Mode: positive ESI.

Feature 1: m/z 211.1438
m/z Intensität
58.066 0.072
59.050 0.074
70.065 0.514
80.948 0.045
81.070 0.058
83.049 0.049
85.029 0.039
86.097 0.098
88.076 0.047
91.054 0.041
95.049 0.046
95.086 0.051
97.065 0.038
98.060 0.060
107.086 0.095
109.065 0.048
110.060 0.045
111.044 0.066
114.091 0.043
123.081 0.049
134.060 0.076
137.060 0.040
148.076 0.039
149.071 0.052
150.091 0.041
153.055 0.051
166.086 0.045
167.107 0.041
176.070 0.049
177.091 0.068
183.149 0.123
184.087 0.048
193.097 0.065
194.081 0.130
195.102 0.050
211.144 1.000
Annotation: [M+H]+ of C11H18N2O2; a weak lead is Cyclo(proline-leucine), CC(C)CC1NC(=O)C2CCCN2C1=O or something close to it. This scan alone may not settle the call. (p = 0.60). Retention time: 1.5 min.
Fragment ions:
- 58.066 = C3H8N+ loss of C8H11NO2
- 59.050 = C3H7O+ loss of C8H12N2O
- 70.065 = C4H8N+ loss of C7H11NO2
- 81.070 = C6H9+ loss of C5H10N2O2
- 83.049 = C5H7O+ loss of C6H12N2O
- 85.029 = C4H5O2+ loss of C7H14N2
- 86.097 = C5H12N+ loss of C6H7NO2
- 88.076 = C4H10NO+ loss of C7H9NO
- 91.054 = C7H7+ loss of C4H12N2O2
- 95.049 = C6H7O+ loss of C5H12N2O
- 95.086 = C7H11+ loss of C4H8N2O2
- 97.065 = C6H9O+ loss of C5H10N2O
- 98.060 = C5H8NO+ loss of C6H11NO
- 107.086 = C8H11+ loss of C3H8N2O2
- 109.065 = C7H9O+ loss of C4H10N2O
- 110.060 = C6H8NO+ loss of C5H11NO
- 111.044 = C6H7O2+ loss of C5H12N2
- 114.091 = C6H12NO+ loss of C5H7NO
- 123.081 = C8H11O+ loss of C3H8N2O
- 134.060 = C8H8NO+ loss of C3H11NO
- 137.060 = C8H9O2+ loss of C3H10N2
- 148.076 = C9H10NO+ loss of C2H9NO
- 149.071 = C8H9N2O+ loss of C3H10O
- 150.091 = C9H12NO+ loss of C2H7NO
- 166.086 = C9H12NO2+ loss of C2H7N
- 167.107 = C10H15O2+ loss of CH4N2
- 183.149 = C10H19N2O+ loss of CO
- 211.144 = precursor
Structure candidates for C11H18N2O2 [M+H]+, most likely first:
- Cyclo(proline-leucine), CC(C)CC1NC(=O)C2CCCN2C1=O: 0.60
- CC(C)CC1C(=O)NC2CCCN2C1=O: 0.07
- something else: 0.33

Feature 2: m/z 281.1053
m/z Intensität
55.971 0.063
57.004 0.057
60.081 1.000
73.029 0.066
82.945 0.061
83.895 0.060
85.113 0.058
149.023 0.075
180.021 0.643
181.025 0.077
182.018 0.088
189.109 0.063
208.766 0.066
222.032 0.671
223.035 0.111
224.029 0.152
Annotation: Ion C14H18ClN2O2+, likely [M]+ of C14H18ClN2O2; structure open. (p = 0.80). Retention time: 2.1 min.
Fragment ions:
- 60.081 = C3H10N+
- 73.029 = C3H5O2+
- 180.021 = C9H7ClNO+ loss of C5H11NO
- 222.032 = C11H9ClNO2+ loss of C3H9N
Structure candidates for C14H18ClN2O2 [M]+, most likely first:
- C[N+](C)(C)C(Cc1c[nH]c2ccc(Cl)cc12)C(=O)O (in silico): 0.07
- C[N+](C)(C)C(Cc1c[nH]c2c(Cl)cccc12)C(=O)O (in silico): 0.05
- something else: 0.88

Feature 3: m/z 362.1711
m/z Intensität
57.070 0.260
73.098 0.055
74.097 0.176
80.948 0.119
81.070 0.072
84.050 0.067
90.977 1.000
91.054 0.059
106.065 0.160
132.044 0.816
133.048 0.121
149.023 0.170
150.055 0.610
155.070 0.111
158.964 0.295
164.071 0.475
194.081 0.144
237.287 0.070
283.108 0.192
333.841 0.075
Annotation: Ion C18H24N3O5+, likely [M+NH4]+ of C18H20N2O5; structure open. (p = 0.96). Retention time: 3.7 min.
Fragment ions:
- 57.070 = C4H9+
- 74.097 = C4H12N+
- 81.070 = C6H9+
- 91.054 = C7H7+
- 106.065 = C7H8N+
- 132.044 = C8H6NO+
- 149.023 = C8H5O3+
- 150.055 = C8H8NO2+
- 155.070 = C8H11O3+
- 164.071 = C9H10NO2+ loss of C9H14N2O3
- 194.081 = C10H12NO3+ loss of C8H12N2O2
- 283.108 = C16H15N2O3+ loss of C2H9NO2
Structure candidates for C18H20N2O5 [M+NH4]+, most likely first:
- COC(=O)Nc1ccc(Cc2ccc(NC(=O)OCCO)cc2)cc1 (in silico): 0.22
- something else: 0.78

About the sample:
Source: Homo sapiens
MS platform: Q Exactive
Study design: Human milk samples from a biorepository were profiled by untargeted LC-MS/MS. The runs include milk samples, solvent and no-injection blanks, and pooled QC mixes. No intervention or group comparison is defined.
This injection: material: human milk
